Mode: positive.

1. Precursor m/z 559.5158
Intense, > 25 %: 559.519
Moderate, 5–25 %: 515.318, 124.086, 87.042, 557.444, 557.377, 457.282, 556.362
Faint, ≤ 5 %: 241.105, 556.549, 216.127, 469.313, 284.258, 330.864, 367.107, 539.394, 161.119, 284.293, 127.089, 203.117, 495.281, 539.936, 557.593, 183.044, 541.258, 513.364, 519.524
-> Ion formula probably C34H68N2NaO2+. Another ion of the same compound would help confirm this. Retention time: 10.4 min.

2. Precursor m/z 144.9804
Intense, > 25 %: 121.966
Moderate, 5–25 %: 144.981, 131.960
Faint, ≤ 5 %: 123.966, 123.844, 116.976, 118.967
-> Likely inorganic or metal-containing ion. Retention time: 10.4 min.

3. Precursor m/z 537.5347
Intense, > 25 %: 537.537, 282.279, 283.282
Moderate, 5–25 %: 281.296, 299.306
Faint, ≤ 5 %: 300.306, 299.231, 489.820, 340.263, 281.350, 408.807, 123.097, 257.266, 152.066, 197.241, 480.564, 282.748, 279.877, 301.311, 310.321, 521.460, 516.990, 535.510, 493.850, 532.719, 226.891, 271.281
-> Likely formula C34H68N2O2 ([M+H]+, ion C34H69N2O2+). This scan alone may not settle the call. Retention time: 10.4 min.
Chance of each structure for C34H68N2O2 [M+H]+: N-[2-(hexadecanoylamino)ethyl]hexadecanamide, CCCCCCCCCCCCCCCC(=O)NCCNC(=O)CCCCCCCCCCCCCCC (0.45); other (0.55)

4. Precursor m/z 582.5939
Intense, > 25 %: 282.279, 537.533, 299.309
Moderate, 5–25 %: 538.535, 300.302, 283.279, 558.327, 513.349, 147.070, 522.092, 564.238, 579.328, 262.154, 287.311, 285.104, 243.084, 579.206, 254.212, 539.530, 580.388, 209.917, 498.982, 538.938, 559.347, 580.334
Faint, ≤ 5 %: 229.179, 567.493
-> Precursor loses C2H7N to 537.533. [M+NH4]+ of C36H72N2O2; a weak lead is N-[2-(hexadecanoylamino)ethyl]octadecanamide, CCCCCCCCCCCCCCCCCC(=O)NCCNC(=O)CCCCCCCCCCCCCCC or something close to it. This scan alone may not settle the call. Retention time: 10.5 min.
Chance of each structure for C36H72N2O2 [M+NH4]+: N-[2-(hexadecanoylamino)ethyl]octadecanamide, CCCCCCCCCCCCCCCCCC(=O)NCCNC(=O)CCCCCCCCCCCCCCC (0.52); other (0.48)

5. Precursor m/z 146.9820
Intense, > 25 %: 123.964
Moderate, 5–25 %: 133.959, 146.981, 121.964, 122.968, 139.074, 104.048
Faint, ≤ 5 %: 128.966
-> Likely inorganic or metal-containing ion. Retention time: 10.5 min.

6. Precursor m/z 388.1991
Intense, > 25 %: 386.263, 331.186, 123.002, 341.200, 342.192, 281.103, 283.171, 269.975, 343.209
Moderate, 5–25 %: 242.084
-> Precursor loses CH2O2 to 342.192. Ion formula probably C22H27N3NaO2+. Retention time: 10.5 min.

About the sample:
Species: Homo sapiens
Mass spectrometer: maXis
Study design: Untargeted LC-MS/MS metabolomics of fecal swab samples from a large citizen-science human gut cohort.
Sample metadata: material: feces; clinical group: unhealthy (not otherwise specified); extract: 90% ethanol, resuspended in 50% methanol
Project: AmericanGut3K dataset
Keywords: Fecal
